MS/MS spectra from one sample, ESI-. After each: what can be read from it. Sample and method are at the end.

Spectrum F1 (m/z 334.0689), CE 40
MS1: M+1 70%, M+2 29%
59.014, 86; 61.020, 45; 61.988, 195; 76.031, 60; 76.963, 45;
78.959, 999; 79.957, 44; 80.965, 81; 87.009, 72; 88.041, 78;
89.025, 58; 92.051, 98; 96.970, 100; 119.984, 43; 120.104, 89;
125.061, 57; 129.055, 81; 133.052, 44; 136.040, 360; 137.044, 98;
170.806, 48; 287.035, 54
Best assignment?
Unknown. It comes off at 4.8 min.

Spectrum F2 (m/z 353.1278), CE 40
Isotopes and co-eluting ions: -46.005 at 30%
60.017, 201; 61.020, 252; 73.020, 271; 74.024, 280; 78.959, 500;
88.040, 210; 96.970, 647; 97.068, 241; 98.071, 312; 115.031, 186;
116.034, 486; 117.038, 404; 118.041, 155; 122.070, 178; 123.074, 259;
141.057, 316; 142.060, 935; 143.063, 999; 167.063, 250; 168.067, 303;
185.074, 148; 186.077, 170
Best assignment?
Not annotated. It comes off at 4.8 min.

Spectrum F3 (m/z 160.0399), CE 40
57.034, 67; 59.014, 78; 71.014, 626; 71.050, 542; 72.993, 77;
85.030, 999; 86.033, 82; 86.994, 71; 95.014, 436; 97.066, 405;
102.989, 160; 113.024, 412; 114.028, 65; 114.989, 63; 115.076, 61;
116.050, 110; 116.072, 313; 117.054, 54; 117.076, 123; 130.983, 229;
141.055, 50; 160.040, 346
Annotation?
Losses from the precursor: CO2 to 116.050. It comes off at 4.8 min.

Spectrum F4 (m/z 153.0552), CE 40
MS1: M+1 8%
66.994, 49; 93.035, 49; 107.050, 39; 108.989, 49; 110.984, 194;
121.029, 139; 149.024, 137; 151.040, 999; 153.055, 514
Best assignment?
Ion C8H9O3-, likely [M-H]- of C8H10O3; structure open. It comes off at 4.8 min.

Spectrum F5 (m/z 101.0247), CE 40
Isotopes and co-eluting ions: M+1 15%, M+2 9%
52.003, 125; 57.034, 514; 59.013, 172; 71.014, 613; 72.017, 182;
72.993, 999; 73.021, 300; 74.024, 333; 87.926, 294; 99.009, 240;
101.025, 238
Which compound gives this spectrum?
Losses from the precursor: C2H4 to 72.993, CH2O to 71.014, C2H2O to 59.013, CO2 to 57.034. It comes off at 4.8 min.

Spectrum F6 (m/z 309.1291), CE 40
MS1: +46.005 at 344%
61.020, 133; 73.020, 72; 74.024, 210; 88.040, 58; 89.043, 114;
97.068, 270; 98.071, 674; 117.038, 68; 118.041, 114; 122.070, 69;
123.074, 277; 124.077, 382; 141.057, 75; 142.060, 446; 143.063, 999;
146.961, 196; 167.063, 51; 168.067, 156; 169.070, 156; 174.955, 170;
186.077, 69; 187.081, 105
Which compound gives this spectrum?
Unknown. It comes off at 4.8 min.

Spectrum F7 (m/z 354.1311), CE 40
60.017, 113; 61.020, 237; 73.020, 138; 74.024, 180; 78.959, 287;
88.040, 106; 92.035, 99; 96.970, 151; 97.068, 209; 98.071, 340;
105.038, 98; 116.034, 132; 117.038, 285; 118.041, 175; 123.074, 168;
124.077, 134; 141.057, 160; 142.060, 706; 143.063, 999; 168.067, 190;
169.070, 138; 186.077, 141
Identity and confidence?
Unassigned. It comes off at 4.7 min.

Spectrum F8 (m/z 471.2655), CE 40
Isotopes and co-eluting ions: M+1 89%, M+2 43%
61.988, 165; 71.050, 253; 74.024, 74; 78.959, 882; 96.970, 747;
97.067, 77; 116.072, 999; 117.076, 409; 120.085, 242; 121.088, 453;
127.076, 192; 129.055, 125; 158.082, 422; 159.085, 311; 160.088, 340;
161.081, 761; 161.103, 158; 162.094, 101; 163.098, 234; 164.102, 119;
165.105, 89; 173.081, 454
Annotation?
No annotation. It comes off at 4.8 min.

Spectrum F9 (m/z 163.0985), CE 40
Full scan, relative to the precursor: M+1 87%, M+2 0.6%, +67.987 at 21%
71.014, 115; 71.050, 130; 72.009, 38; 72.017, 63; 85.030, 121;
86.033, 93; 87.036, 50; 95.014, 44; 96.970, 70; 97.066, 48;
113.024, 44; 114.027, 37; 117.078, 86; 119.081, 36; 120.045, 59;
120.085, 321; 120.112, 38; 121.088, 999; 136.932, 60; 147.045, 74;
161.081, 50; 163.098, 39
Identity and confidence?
Losses from the precursor: C2H2O to 121.088. It comes off at 4.8 min.

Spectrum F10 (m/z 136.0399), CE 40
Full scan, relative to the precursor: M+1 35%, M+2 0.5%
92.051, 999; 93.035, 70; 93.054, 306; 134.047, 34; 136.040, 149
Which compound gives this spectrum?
Losses from the precursor: CO2 to 92.051. It comes off at 4.8 min.

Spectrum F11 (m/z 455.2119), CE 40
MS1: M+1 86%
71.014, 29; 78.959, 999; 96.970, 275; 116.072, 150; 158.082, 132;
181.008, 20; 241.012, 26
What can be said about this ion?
Unknown. It comes off at 4.8 min.

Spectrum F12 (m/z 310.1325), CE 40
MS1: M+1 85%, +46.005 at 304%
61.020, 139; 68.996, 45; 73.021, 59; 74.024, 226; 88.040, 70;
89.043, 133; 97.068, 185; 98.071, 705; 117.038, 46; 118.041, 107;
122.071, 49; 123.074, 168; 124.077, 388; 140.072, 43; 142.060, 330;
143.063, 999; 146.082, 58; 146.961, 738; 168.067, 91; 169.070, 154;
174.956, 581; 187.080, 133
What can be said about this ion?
Unassigned. It comes off at 4.8 min.

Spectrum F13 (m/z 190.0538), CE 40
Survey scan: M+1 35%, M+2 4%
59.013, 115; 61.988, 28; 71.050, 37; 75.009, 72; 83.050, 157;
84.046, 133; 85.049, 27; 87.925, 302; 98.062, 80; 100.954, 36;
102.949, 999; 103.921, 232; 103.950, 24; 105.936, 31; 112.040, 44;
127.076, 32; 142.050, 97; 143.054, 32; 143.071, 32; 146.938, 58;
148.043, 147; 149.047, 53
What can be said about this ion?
Losses from the precursor: C2H2O to 148.043. It comes off at 4.8 min.

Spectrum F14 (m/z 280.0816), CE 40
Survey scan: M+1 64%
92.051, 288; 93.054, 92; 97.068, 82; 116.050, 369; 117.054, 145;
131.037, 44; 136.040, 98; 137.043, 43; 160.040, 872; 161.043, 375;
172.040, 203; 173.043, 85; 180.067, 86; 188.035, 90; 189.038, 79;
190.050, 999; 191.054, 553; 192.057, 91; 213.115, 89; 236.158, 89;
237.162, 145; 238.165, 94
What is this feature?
Unassigned. It comes off at 4.8 min.

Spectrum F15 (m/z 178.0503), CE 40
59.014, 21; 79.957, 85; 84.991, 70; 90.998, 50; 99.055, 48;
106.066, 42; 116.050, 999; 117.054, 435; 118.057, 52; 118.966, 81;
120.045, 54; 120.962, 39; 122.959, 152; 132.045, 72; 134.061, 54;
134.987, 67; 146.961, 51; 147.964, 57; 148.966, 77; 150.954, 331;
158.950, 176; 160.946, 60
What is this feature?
No confident match or formula. The spectrum may be mixed. It comes off at 4.8 min.

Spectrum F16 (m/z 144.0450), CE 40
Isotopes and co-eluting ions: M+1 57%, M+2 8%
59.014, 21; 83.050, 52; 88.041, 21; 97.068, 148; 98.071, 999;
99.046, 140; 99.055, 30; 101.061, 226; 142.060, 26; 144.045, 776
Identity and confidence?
No annotation. It comes off at 4.8 min.

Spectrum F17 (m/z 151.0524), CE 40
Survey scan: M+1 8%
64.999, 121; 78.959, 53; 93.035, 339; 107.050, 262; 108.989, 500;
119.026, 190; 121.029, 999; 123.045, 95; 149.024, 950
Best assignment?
Losses from the precursor: CH4O to 119.026. It comes off at 4.8 min.

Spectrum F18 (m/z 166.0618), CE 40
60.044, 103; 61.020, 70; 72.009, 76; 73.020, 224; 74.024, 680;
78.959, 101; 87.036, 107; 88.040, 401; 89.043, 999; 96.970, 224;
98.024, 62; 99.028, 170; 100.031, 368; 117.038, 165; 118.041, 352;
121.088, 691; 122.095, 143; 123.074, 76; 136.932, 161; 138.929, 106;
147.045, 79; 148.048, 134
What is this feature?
Not annotated. It comes off at 4.8 min.

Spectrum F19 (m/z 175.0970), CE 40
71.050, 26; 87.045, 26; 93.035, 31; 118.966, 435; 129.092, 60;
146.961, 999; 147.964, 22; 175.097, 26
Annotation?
Tentative composition C8H15O4-. Much of the strong signal is not assigned to this ion. The spectrum may be mixed. It comes off at 4.8 min.

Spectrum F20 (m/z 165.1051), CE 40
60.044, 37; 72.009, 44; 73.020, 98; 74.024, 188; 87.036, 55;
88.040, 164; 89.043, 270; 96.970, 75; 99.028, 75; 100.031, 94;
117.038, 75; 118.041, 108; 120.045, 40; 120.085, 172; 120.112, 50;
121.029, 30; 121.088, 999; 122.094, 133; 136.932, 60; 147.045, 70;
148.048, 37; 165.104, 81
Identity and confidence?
Losses from the precursor: CH3NO to 120.085. It comes off at 4.8 min.

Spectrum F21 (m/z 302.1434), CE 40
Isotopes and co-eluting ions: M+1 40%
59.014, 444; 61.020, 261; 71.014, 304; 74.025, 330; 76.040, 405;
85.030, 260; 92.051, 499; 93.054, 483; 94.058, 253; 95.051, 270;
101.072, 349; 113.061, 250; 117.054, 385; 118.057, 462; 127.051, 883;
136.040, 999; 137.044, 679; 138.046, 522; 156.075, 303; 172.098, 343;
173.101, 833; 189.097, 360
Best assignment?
Losses from the precursor: C5H7NO3 to 173.101. It comes off at 4.8 min.

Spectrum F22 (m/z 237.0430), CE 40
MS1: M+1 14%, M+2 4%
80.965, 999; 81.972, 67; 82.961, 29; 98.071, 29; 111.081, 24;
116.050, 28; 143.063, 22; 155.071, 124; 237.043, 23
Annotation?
Ion C8H13O6S-, likely [M-H]- of C8H14O6S; structure open. It comes off at 4.8 min.
Peaks: 237.043: precursor; 155.071: C8H11O3- loss of H2O3S; 80.965: HO3S-

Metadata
Source: Caenorhabditis elegans
Fraction: 4.5-5 min
Treatment: heat shock
Method: negative mode
This injection: fractionation: fraction 4.5-5 min
Project: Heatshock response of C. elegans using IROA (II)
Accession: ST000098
